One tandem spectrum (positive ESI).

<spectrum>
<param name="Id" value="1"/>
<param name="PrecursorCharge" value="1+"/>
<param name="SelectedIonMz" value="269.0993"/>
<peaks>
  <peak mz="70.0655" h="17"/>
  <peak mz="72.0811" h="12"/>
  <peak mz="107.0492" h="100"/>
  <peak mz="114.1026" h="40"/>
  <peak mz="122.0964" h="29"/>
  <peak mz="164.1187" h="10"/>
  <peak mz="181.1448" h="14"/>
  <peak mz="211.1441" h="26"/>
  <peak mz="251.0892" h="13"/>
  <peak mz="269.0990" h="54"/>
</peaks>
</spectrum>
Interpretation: Mass differences fit H2O to 251.0892. Fragments with one fitting formula: 122.0964 C8H12N+, 72.0811 C4H10N+, 70.0655 C4H8N+. Often a marker: 70.0655 (proline immonium); isomers are possible. RT = 0.9 min

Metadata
Sample origin: Rattus norvegicus
Instrument: Q Exactive
Sample: material: feces
Project: ONR RatStudy
Repository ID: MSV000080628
